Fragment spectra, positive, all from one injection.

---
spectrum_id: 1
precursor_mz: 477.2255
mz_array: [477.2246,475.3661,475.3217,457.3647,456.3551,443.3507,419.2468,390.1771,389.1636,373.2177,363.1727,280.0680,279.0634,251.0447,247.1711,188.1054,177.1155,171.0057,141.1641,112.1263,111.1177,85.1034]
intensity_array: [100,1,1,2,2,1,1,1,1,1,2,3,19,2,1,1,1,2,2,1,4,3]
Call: Best ion formula, uncertain: C27H34NaO6+. Likely class: Benzene and substituted derivatives. Retention 418 s.
Peaks: m/z 477.2246 C27H34NaO6+ (precursor); m/z 141.1641 C10H21+
Possible structures for C27H34O6 [M+Na]+ (probability): CC(C)C(=O)OCC(C)(C)C(OC(=O)c1ccccc1C(=O)OCc1ccccc1)C(C)C (0.38); CC(COC(=O)C(C)C)CC(C)(C)COC(=O)c1ccccc1C(=O)OCc1ccccc1 (0.08); CCC(OC(=O)C(C)C)C(C)C(C)(C)OC(=O)c1ccccc1C(=O)OCc1ccccc1 (0.06); CCC(OC(=O)c1ccccc1C(=O)OCc1ccccc1)C(C)C(C)(C)OC(=O)C(C)C (0.03); none of these (0.45)

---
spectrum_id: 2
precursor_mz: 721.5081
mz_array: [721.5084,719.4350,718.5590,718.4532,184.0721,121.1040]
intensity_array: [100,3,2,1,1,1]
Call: Best ion formula, uncertain: C36H74NaO12+. Another ion of the same compound would help confirm this. Retention 414 s.

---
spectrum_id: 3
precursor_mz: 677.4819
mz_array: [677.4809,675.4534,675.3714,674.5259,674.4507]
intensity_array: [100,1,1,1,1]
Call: The ion is C34H70NaO11+. Another ion of the same compound would help confirm this. Retention 414 s.

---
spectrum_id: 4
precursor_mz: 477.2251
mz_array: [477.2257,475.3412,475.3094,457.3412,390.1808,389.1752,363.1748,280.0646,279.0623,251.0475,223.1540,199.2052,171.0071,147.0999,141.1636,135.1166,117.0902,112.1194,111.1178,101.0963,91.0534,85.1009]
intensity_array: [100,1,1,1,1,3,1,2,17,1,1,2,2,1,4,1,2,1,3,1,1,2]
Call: [M+Na]+ of C27H34O6; a weak lead is CC(C)C(=O)OCC(C)(C)C(OC(=O)c1ccccc1C(=O)OCc1ccccc1)C(C)C or something close to it. Likely class: Benzene and substituted derivatives. Retention 420 s.
Peaks: m/z 477.2257 C27H34NaO6+ (precursor); m/z 389.1752 C25H25O4+ loss of C2H9NaO2; m/z 279.0623 C15H12NaO4+; m/z 199.2052 C13H27O+; m/z 141.1636 C10H21+; m/z 135.1166 C10H15+; m/z 117.0902 C6H13O2+; m/z 101.0963 C6H13O+; m/z 85.1009 C6H13+
Possible structures for C27H34O6 [M+Na]+ (probability): CC(C)C(=O)OCC(C)(C)C(OC(=O)c1ccccc1C(=O)OCc1ccccc1)C(C)C (0.51); CCCC(=O)OCC(C)(C)C(OC(=O)c1ccccc1C(=O)OCc1ccccc1)C(C)C (0.08); CC(C)C(=O)OC(C(C)C)C(C)(C)COC(=O)c1ccccc1C(=O)OCc1ccccc1 (in silico) (0.03); none of these (0.38)

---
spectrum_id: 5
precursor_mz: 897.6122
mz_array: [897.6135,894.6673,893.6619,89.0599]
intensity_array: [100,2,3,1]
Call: Best ion formula, uncertain: C44H90NaO16+. Another ion of the same compound would help confirm this. Retention 417 s.

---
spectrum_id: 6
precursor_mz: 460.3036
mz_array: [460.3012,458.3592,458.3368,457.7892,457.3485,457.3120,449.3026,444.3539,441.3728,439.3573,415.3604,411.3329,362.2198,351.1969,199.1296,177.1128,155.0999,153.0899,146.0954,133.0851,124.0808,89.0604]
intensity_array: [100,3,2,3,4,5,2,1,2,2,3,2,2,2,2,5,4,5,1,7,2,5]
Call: By mass alone: 146.0954 C10H12N+. No confident formula. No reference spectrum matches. Retention 416 s.

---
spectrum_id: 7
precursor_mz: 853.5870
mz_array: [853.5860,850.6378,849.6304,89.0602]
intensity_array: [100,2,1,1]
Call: Best ion formula, uncertain: C42H86NaO15+. Another ion of the same compound would help confirm this. Retention 417 s.

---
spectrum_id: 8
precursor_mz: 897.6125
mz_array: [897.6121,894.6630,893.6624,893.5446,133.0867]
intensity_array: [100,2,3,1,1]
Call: Best ion formula, uncertain: C44H90NaO16+. Another ion of the same compound would help confirm this. Retention 416 s.

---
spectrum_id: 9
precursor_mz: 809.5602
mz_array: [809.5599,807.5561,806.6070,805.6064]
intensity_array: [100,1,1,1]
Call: Best ion formula, uncertain: C40H82NaO14+. Another ion of the same compound would help confirm this. Retention 418 s.

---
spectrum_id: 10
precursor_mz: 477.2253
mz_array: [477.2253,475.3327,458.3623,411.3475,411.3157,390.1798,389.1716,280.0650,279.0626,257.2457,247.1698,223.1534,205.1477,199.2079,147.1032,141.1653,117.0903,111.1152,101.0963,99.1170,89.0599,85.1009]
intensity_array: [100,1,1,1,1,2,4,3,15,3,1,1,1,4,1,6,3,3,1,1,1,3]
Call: Best ion formula, uncertain: C27H34NaO6+. Likely class: Benzene and substituted derivatives. Retention 421 s.
Peaks: m/z 477.2253 C27H34NaO6+ (precursor); m/z 390.1798 C23H27NaO4+•; m/z 389.1716 C23H26NaO4+ loss of C4H8O2; m/z 279.0626 C15H12NaO4+; m/z 247.1698 C16H23O2+; m/z 223.1534 C10H23O5+; m/z 117.0903 C6H13O2+; m/z 101.0963 C6H13O+; m/z 99.1170 C7H15+; m/z 85.1009 C6H13+
Possible structures for C27H34O6 [M+Na]+ (probability): CC(C)C(=O)OCC(C)(C)C(OC(=O)c1ccccc1C(=O)OCc1ccccc1)C(C)C (0.38); none of these (0.62)

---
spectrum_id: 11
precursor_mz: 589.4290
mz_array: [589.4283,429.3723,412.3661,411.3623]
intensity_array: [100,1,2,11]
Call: Best ion formula, uncertain: C30H62NaO9+. Another ion of the same compound would help confirm this. Retention 426 s.

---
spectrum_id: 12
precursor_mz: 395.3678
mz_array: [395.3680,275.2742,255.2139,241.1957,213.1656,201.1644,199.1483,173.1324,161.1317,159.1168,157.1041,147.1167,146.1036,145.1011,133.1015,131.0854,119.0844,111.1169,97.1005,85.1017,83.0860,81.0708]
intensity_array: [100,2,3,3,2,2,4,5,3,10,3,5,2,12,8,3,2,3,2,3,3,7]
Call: Best ion formula, uncertain: C29H47+. Likely class: Steroids and steroid derivatives. Retention 412 s.
Peaks: m/z 395.3680 C29H47+ (precursor); m/z 241.1957 C18H25+; m/z 199.1483 C15H19+; m/z 173.1324 C13H17+; m/z 161.1317 C12H17+; m/z 159.1168 C12H15+; m/z 147.1167 C11H15+; m/z 145.1011 C11H13+; m/z 133.1015 C10H13+; m/z 131.0854 C10H11+; m/z 119.0844 C9H11+; m/z 111.1169 C8H15+; m/z 97.1005 C7H13+; m/z 85.1017 C6H13+; m/z 83.0860 C6H11+
Possible structures (probability): Ikshusterol, CCC(CCC(C)C1CCC2C3C(O)C=C4CC(O)CCC4(C)C3CCC12C)C(C)C as [M+H-2H2O]+ (0.19); Stigmast-4-ene-3,6-diol, CCC(CCC(C)C1CCC2C3CC(O)C4=CC(O)CCC4(C)C3CCC12C)C(C)C as [M+H-2H2O]+ (0.04); CCC(CCC(C)C1CCC2C3C=CC4=CC=CCC4(C)C3CCC12C)C(C)C as [M+H]+ (0.04); none of these (0.73)

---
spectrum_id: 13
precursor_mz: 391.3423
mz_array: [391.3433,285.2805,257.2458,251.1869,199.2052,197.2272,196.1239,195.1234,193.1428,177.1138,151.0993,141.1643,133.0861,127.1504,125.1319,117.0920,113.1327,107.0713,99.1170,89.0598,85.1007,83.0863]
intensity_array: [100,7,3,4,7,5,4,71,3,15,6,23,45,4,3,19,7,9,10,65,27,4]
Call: Ion C22H47O5+, likely [M+H]+ of C22H46O5; structure open. Likely class: Organooxygen compounds. Retention 428 s.
Peaks: m/z 199.2052 C13H27O+; m/z 193.1428 C9H21O4+; m/z 141.1643 C10H21+; m/z 125.1319 C9H17+; m/z 113.1327 C8H17+; m/z 99.1170 C7H15+; m/z 85.1007 C6H13+; m/z 83.0863 C6H11+
Possible structures for C22H46O5 [M+H]+ (probability): 2-[2-[2-(2-tetradecoxyethoxy)ethoxy]ethoxy]ethanol, CCCCCCCCCCCCCCOCCOCCOCCOCCO (0.48); none of these (0.52)

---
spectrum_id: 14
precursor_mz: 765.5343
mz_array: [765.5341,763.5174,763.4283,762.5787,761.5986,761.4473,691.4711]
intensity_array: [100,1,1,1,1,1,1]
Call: Best ion formula, uncertain: C38H78NaO13+. Another ion of the same compound would help confirm this. Retention 414 s.

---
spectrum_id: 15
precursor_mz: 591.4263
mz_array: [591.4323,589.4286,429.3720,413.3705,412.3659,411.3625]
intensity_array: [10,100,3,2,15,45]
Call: Ion C35H59O7+, likely [M+H]+ of C35H58O7; structure open. Much of the strong signal is not assigned to this ion. Retention 423 s.

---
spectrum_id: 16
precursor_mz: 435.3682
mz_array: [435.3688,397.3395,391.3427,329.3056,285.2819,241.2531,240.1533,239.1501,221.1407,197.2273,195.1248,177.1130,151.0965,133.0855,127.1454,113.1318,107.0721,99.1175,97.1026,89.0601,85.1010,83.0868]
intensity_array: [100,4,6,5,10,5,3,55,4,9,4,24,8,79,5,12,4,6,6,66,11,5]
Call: Ion C24H51O6+, likely [M+H]+ of C24H50O6; structure open. A better scan would help confirm this. Retention 429 s.
Peaks: m/z 435.3688 C24H51O6+ (precursor); m/z 391.3427 C22H47O5+ loss of C2H4O; m/z 329.3056 C20H41O3+; m/z 241.2531 C16H33O+; m/z 151.0965 C6H15O4+; m/z 113.1318 C8H17+; m/z 99.1175 C7H15+; m/z 85.1010 C6H13+
Possible structures for C24H50O6 [M+H]+ (probability): CCCCCCCCCCCCCCOCCOCCOCCOCCOCCO (0.31); CCCCCCCCOCCOCCOCCOCCOCCOCCCCCC (0.14); none of these (0.55)

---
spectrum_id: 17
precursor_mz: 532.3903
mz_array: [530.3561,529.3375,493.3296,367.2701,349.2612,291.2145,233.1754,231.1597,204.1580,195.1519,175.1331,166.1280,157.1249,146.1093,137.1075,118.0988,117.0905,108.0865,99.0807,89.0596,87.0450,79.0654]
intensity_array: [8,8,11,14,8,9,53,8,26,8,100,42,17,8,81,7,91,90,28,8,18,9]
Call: By mass alone: 137.1075 C8H13N2+, 99.0807 C6H11O+, 89.0596 C4H9O2+. No confident formula. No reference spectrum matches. Retention 413 s.

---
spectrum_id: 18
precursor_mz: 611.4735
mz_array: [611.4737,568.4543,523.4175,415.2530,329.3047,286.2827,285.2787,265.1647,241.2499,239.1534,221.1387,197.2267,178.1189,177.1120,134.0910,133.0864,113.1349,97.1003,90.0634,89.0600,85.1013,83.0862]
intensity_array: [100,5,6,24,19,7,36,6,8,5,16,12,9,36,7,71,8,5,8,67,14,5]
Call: [M+H]+ of C32H66O10; probably CCCCCCCCCCCCCCOCCOCCOCCOCCOCCOCCOCCOCCOCCO or a near isomer. Likely class: Organooxygen compounds. Retention 423 s.
Peaks: m/z 611.4737 C32H67O10+ (precursor); m/z 523.4175 C28H59O8+ loss of C4H8O2; m/z 415.2530 C18H39O10+; m/z 329.3047 C20H41O3+; m/z 285.2787 C18H37O2+; m/z 265.1647 C12H25O6+; m/z 221.1387 C10H21O5+; m/z 197.2267 C14H29+; m/z 177.1120 C8H17O4+; m/z 133.0864 C6H13O3+; m/z 97.1003 C7H13+; m/z 89.0600 C4H9O2+; m/z 85.1013 C6H13+; m/z 83.0862 C6H11+
Possible structures for C32H66O10 [M+H]+ (probability): CCCCCCCCCCCCCCOCCOCCOCCOCCOCCOCCOCCOCCOCCO (0.71); none of these (0.29)

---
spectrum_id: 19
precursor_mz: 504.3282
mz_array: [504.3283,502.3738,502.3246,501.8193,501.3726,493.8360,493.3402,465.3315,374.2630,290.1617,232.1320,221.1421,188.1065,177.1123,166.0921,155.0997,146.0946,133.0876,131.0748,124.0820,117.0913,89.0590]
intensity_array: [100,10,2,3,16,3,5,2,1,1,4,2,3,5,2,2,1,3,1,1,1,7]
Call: By mass alone: 117.0913 C6H13O2+, 89.0590 C4H9O2+. Possible markers: 89.0590 (polyethylene glycol unit). No confident formula. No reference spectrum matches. Retention 414 s.

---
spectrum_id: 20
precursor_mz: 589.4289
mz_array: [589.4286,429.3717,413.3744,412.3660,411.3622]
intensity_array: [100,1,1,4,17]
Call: Best ion formula, uncertain: C30H62NaO9+. Another ion of the same compound would help confirm this. Retention 425 s.

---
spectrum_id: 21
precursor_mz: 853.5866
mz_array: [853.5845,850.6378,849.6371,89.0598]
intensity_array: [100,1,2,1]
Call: Best ion formula, uncertain: C42H86NaO15+. Another ion of the same compound would help confirm this. Retention 419 s.

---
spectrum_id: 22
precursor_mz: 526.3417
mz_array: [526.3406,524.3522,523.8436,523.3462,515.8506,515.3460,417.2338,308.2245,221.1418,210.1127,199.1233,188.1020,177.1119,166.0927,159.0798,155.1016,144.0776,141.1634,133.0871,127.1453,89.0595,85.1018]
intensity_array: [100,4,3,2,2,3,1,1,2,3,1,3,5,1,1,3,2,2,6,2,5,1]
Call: By mass alone: 141.1634 C10H21+, 89.0595 C4H9O2+, 85.1018 C6H13+. Possible markers: 89.0595 (polyethylene glycol unit). No confident formula. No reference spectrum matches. Retention 414 s.
